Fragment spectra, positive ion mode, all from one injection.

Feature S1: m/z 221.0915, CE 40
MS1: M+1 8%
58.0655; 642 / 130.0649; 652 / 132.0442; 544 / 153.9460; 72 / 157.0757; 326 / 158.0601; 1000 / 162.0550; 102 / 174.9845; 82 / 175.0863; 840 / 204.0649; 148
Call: [M+H]+ of C11H12N2O3; best candidate, uncertain: Oxindolylalanine, NC(CC1C(=O)Nc2ccccc21)C(=O)O. Retention time: 403 s.
Candidates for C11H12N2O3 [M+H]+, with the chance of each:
Oxindolylalanine, NC(CC1C(=O)Nc2ccccc21)C(=O)O: 61%
O=C(O)C1CC2c3ccccc3NOC2N1: 4%
2-(3-amino-2-oxo-3,4-dihydro-1H-quinolin-4-yl)acetic acid, NC1C(=O)Nc2ccccc2C1CC(=O)O: 4%
O=C(O)C1CC2(O)c3ccccc3NC2N1: 3%
something else: 28%
Annotated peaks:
58.0655 = C3H8N+
130.0649 = C9H8N+ (loss of C2H5NO3)
132.0442 = C8H6NO+ (loss of C3H7NO2)
157.0757 = C10H9N2+ (loss of CH2O2 + H2O)
158.0601 = C10H8NO+ (loss of CH5NO2)
162.0550 = C9H8NO2+ (loss of C2H5NO)
175.0863 = C10H11N2O+ (loss of CH2O2)
204.0649 = C11H10NO3+ (loss of NH3)

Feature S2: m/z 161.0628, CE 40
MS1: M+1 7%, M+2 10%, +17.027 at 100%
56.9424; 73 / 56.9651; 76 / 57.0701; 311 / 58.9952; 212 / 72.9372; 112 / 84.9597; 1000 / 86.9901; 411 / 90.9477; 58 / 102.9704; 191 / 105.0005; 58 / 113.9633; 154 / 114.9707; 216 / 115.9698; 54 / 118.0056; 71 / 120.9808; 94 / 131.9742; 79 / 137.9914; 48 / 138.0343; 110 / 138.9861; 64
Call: Ion formula C7H13O2S+; adduct and structure open. This ion alone may not settle the call. Much of the strong signal is not assigned to this ion. Retention time: 430 s.

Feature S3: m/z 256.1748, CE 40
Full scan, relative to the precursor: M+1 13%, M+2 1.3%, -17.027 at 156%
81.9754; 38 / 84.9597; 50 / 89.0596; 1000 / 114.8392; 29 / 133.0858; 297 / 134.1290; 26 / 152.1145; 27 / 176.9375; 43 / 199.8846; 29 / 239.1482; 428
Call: Likely pentaethylene glycol, OCCOCCOCCOCCOCCO (C10H22O6, [M+NH4]+). Class: Organooxygen compounds. Retention time: 425 s.
Candidates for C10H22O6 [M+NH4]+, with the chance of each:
pentaethylene glycol, OCCOCCOCCOCCOCCO: 89%
something else: 11%
Annotated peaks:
89.0596 = C4H9O2+
133.0858 = C6H13O3+
239.1482 = C10H23O6+ (loss of NH3)

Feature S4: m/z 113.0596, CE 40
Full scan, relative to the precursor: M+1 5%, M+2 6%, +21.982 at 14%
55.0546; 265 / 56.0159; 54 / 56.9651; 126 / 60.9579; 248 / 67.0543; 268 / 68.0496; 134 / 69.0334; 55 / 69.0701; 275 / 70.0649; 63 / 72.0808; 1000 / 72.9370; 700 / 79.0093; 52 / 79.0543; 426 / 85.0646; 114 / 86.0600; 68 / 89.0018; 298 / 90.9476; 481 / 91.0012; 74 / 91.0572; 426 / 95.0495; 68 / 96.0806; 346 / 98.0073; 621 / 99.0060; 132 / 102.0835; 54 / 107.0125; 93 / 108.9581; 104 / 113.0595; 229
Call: C6H9O2+; most likely C6H8O2 as [M+H]+. No structure assigned. Much of the strong signal is not assigned to this ion. Retention time: 427 s.

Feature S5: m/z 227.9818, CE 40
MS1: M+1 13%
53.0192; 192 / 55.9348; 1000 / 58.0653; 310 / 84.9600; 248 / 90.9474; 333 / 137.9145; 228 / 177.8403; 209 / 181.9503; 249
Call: Reads as inorganic or metal-containing ion. Retention time: 433 s.

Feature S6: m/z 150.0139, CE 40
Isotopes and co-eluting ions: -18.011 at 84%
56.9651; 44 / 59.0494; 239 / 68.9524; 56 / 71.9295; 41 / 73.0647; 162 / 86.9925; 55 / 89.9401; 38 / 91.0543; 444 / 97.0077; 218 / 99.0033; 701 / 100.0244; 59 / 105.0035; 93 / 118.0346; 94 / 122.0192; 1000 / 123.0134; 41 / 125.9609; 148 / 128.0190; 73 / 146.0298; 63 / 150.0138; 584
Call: Neutral losses: CO to 122.0192. Retention time: 429 s.

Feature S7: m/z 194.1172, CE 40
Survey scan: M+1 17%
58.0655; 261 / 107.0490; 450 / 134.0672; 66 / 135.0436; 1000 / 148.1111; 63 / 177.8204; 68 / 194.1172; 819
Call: [M]+ of C11H16NO2; best candidate, uncertain: (4-carboxyphenyl)methyl-trimethylazanium, C[N+](C)(C)Cc1ccc(C(=O)O)cc1. Retention time: 435 s.
Candidates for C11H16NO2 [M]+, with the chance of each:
(4-carboxyphenyl)methyl-trimethylazanium, C[N+](C)(C)Cc1ccc(C(=O)O)cc1: 56%
(3-carboxyphenyl)methyl-trimethylazanium, C[N+](C)(C)Cc1cccc(C(=O)O)c1: 6%
something else: 38%
Annotated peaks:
58.0655 = C3H8N+
107.0490 = C7H7O+ (loss of C4H9NO)
135.0436 = C8H7O2+ (loss of C3H9N)
148.1111 = C10H14N+ (loss of CH2O2)
194.1172 = C11H16NO2+ (precursor)

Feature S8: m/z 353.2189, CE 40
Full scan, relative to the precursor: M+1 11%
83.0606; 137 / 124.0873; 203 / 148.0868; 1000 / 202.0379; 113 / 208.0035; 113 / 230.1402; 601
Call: Unknown. Retention time: 436 s.

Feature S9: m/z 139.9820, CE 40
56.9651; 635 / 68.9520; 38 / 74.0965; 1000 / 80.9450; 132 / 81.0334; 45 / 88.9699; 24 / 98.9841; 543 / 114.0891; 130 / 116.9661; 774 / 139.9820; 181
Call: Reads as inorganic or metal-containing ion. The spectrum may be mixed. Retention time: 412 s.

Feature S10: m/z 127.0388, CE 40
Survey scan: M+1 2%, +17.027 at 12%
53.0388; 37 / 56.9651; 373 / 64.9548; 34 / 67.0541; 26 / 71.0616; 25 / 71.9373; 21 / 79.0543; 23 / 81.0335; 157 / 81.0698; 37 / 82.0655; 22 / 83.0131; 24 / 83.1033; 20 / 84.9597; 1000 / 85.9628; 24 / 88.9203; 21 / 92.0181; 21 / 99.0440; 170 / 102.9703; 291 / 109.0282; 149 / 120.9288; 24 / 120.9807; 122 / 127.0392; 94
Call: Tentative composition C6H7O3+. Much of the strong signal is not assigned to this ion. Retention time: 440 s.

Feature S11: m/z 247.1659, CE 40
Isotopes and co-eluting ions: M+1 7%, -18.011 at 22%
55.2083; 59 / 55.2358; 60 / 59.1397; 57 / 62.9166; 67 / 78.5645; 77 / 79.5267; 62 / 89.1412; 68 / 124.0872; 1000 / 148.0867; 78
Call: Ion formula C12H19N6+; adduct and structure open. A better scan would help confirm this. Retention time: 403 s.
Annotated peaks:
124.0872 = C6H10N3+
148.0867 = C8H10N3+ (loss of C4H9N3)

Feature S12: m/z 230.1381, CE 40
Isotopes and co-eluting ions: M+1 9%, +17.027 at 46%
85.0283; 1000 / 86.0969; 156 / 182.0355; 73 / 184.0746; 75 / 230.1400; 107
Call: Tentative composition C11H20NO4+. Retention time: 416 s.
Annotated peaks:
85.0283 = C4H5O2+
86.0969 = C5H12N+
230.1400 = C11H20NO4+ (precursor)

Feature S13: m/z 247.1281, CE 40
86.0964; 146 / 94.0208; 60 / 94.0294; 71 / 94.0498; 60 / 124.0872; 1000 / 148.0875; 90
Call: Ion formula C10H19N2O5+; adduct and structure open. A better scan would help confirm this. The spectrum may be mixed. Retention time: 411 s.

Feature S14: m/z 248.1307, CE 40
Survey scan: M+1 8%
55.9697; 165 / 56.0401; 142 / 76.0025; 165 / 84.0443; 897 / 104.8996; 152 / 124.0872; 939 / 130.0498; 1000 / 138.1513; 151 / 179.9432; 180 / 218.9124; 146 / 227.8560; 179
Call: Unassigned. Retention time: 424 s.

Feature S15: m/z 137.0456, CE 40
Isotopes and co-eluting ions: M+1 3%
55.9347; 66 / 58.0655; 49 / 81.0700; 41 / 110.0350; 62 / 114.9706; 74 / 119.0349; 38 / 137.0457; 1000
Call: Tentative composition C5H5N4O+. Retention time: 414 s.

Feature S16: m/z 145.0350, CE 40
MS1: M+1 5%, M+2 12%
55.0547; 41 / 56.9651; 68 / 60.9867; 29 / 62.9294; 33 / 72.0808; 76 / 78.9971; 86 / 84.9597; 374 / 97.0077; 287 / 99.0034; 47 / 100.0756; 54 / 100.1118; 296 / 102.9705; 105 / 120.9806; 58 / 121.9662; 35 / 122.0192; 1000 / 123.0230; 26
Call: Not annotated. Retention time: 405 s.

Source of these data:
Sample origin: Canis lupus familiaris
Acquired on: Thermo Q Exactive Orbitrap
Sample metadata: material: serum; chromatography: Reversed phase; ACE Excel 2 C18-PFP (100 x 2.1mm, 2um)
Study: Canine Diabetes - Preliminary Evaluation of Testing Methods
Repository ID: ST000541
